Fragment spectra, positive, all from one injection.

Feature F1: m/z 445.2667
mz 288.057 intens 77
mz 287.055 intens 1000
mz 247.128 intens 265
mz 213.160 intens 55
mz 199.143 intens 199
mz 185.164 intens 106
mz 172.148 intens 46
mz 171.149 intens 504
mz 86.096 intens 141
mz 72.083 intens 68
The ion is C20H37N4O7+. RT 178 s.
Peak formulas, by exact mass: 86.096 = C5H12N+; 171.149 = C9H19N2O+; 185.164 = C10H21N2O+; 199.143 = C10H19N2O2+; 213.160 = C11H21N2O2+; 247.128 = C10H19N2O5+

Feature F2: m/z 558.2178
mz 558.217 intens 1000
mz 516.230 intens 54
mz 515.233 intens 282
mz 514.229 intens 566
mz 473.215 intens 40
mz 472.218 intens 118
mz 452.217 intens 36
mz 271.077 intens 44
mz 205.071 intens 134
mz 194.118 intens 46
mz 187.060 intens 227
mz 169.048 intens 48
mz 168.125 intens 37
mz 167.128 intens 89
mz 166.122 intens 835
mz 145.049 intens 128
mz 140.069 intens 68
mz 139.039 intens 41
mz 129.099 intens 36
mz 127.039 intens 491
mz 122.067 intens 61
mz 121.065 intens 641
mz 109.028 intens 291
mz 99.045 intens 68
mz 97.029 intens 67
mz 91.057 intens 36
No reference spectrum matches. Formula: undetermined. Losses from the precursor: CO2 to 514.229, C3H2O3 to 472.218. Small ions: 127.039 C6H7O3+, 121.065 C8H9O+, 109.028 C6H5O2+, 97.029 C5H5O2+. RT 176 s.

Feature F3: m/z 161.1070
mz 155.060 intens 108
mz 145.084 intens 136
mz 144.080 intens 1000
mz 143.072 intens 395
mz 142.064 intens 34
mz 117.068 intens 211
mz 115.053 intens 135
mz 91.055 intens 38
Likely Tryptamine, NCCc1c[nH]c2ccccc12 (C10H12N2, [M+H]+). Class: Indoles and derivatives. RT 74 s.
Peak formulas, by exact mass: 115.053 = C9H7+; 143.072 = C10H9N+•; 144.080 = C10H10N+
Structure candidates for C10H12N2 [M+H]+, most likely first: 0.83 Tryptamine, NCCc1c[nH]c2ccccc12; 0.17 something else

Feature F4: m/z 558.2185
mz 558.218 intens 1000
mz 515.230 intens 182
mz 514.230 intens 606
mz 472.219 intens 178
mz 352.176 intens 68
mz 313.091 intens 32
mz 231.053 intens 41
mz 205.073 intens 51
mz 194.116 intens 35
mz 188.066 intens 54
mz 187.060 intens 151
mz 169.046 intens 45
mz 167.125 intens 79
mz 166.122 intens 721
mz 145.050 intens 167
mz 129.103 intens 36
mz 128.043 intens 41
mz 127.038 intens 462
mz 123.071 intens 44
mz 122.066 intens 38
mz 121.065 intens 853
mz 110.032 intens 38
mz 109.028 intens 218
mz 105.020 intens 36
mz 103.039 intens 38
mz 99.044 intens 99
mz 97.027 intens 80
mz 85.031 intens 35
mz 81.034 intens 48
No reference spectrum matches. Formula: undetermined. Losses from the precursor: CO2 to 514.230, C3H2O3 to 472.219. Small ions: 121.065 C8H9O+, 109.028 C6H5O2+, 99.044 C5H7O2+. RT 174 s.

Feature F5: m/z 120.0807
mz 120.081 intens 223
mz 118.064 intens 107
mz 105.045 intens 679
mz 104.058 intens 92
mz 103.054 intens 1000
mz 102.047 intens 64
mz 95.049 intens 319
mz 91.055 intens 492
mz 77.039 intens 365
The ion is C8H10N+. This scan alone may not settle the call. RT 30 s.
Peak formulas, by exact mass: 77.039 = C6H5+; 91.055 = C7H7+; 103.054 = C8H7+; 120.081 = C8H10N+ (precursor)

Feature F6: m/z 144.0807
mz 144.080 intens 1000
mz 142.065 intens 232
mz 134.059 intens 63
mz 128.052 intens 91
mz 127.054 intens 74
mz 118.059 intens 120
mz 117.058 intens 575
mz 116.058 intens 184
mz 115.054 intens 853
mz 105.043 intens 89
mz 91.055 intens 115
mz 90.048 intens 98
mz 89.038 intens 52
The ion is C10H10N+. RT 73 s.

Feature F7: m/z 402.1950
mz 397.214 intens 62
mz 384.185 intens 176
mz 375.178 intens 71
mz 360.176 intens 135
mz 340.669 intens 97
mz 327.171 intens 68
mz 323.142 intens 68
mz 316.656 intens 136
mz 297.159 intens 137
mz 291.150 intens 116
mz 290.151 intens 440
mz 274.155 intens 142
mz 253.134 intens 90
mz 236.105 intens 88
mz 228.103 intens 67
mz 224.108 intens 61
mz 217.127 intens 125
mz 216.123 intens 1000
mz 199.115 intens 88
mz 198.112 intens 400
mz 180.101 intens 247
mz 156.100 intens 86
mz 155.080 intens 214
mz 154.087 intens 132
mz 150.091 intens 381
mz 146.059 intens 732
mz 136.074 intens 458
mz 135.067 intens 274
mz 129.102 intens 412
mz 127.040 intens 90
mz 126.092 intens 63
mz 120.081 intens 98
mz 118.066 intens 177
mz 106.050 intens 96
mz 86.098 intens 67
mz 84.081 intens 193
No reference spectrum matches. Formula: undetermined. Losses from the precursor: H2O to 384.185. Small ions: 154.087 C8H12NO2+, 150.091 C9H12NO+, 126.092 C7H12NO+, 120.081 C8H10N+, 118.066 C8H8N+, 106.050 C3H8NO3+, 84.081 C5H10N+. Possible markers: 84.081 (lysine or pipecolate immonium). RT 192 s.

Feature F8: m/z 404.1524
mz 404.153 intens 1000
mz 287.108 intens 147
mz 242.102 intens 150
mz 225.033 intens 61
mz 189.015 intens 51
The ion is C15H27NNaO10+. This scan alone may not settle the call. RT 45 s.

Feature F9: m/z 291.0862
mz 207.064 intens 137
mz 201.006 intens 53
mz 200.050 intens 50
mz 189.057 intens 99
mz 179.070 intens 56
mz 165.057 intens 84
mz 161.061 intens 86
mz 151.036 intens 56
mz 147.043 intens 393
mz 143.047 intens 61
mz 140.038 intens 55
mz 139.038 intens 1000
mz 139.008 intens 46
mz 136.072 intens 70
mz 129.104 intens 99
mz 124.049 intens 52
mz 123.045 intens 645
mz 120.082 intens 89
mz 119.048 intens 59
Best ion formula, uncertain: C15H15O6+. The call may need more than this one scan. RT 94 s.
Peak formulas, by exact mass: 123.045 = C7H7O2+; 139.038 = C7H7O3+; 147.043 = C9H7O2+; 179.070 = C10H11O3+; 207.064 = C11H11O4+
Structure candidates for C15H14O6 [M+H]+, most likely first: 0.39 epicatechin, Oc1cc(O)c2c(c1)OC(c1ccc(O)c(O)c1)C(O)C2; 0.61 something else

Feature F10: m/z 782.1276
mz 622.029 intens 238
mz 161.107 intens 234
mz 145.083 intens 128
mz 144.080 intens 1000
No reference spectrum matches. Formula: undetermined. Small ions: 161.107 C10H13N2+, 144.080 C10H10N+. RT 72 s.

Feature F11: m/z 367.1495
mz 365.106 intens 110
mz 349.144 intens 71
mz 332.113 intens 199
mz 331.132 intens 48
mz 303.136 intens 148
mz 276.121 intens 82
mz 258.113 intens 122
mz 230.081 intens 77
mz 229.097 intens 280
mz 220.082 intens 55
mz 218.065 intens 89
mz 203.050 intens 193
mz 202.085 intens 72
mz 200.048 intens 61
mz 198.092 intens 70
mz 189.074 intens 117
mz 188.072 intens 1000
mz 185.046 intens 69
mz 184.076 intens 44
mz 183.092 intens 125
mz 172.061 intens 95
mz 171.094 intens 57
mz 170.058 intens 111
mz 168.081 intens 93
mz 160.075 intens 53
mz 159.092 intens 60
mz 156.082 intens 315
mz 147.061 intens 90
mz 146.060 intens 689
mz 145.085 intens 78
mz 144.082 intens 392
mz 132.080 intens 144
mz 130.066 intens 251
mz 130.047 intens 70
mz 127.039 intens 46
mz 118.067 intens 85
Best ion formula, uncertain: C17H23N2O7+. The call may need more than this one scan. RT 48 s.

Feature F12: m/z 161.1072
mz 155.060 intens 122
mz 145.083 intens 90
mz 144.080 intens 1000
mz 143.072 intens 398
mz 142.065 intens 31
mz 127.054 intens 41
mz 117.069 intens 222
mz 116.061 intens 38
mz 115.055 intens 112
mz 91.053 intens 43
Likely Tryptamine, NCCc1c[nH]c2ccccc12 (C10H12N2, [M+H]+). Class: Indoles and derivatives. RT 72 s.
Peak formulas, by exact mass: 115.055 = C9H7+; 117.069 = C9H9+; 144.080 = C10H10N+
Structure candidates for C10H12N2 [M+H]+, most likely first: 0.83 Tryptamine, NCCc1c[nH]c2ccccc12; 0.17 something else

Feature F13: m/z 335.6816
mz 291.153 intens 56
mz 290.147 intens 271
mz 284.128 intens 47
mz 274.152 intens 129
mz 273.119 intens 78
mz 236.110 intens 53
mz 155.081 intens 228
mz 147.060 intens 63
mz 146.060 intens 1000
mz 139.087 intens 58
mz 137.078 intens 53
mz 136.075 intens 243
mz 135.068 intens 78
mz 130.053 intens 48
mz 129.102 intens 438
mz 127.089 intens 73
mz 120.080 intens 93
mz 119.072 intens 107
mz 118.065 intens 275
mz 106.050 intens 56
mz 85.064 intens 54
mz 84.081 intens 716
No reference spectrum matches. Formula: undetermined. Small ions: 129.102 C6H13N2O+, 120.080 C8H10N+, 118.065 C8H8N+, 106.050 C3H8NO3+, 84.081 C5H10N+. Possible markers: 84.081 (lysine or pipecolate immonium). RT 87 s.

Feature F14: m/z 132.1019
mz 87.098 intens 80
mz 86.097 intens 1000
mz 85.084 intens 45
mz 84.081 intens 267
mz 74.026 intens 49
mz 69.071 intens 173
Tentatively Leucine, CC(C)CC(N)C(=O)O or a related isomer (C6H13NO2, [M+H]+). Class: Carboxylic acids and derivatives. RT 21 s.
Peak formulas, by exact mass: 84.081 = C5H10N+; 86.097 = C5H12N+
Structure candidates for C6H13NO2 [M+H]+, most likely first: 0.61 Leucine, CC(C)CC(N)C(=O)O; 0.05 Isoleucine, CCC(C)C(N)C(=O)O; 0.34 something else

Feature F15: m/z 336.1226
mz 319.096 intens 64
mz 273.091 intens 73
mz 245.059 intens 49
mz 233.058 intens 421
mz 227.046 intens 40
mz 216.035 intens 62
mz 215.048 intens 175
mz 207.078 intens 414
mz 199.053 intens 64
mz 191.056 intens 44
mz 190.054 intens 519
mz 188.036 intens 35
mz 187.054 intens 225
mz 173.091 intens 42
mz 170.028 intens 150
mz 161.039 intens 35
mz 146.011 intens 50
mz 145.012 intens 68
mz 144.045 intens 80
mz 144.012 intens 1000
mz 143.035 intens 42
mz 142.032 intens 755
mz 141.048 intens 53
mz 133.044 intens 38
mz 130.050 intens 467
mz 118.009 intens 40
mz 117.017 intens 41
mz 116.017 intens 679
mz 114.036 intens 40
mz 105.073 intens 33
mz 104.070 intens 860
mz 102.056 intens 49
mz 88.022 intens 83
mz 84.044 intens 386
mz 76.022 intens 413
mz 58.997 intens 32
Likely Glutathione ethyl ester, CCOC(=O)CNC(=O)C(CS)NC(=O)CCC(N)C(=O)O or a close isomer (C12H21N3O6S, [M+H]+). Class: Carboxylic acids and derivatives. RT 37 s.
Peak formulas, by exact mass: 76.022 = C2H6NS+; 84.044 = C4H6NO+; 88.022 = C3H6NS+; 104.070 = C4H10NO2+; 116.017 = C4H6NOS+; 130.050 = C5H8NO3+; 141.048 = C6H9N2S+; 142.032 = C6H8NOS+; 144.012 = C5H6NO2S+; 173.091 = C7H13N2O3+; 187.054 = C7H11N2O2S+; 190.054 = C7H12NO3S+; 199.053 = C8H11N2O2S+; 215.048 = C8H11N2O3S+; 233.058 = C8H13N2O4S+; 245.059 = C9H13N2O4S+; 319.096 = C12H19N2O6S+
Structure candidates for C12H21N3O6S [M+H]+, most likely first: 0.78 Glutathione ethyl ester, CCOC(=O)CNC(=O)C(CS)NC(=O)CCC(N)C(=O)O; 0.22 something else

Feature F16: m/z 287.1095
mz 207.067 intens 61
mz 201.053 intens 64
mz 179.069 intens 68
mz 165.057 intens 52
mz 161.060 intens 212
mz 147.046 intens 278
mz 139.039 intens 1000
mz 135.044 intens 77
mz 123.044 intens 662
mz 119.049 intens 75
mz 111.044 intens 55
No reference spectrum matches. Formula candidates: C11H20NaO7+ (67% of fragment height). Small ions: 123.044 C7H7O2+. RT 103 s.

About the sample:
Source given for the study: food metagenome
Mass spectrometer: maXis
Preparation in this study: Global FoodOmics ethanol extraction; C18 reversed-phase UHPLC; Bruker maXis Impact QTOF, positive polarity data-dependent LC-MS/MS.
Food type: Fig_raw
Method: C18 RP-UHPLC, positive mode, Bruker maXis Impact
Setting: food
Extract: ethanol
Material: fig
Dataset: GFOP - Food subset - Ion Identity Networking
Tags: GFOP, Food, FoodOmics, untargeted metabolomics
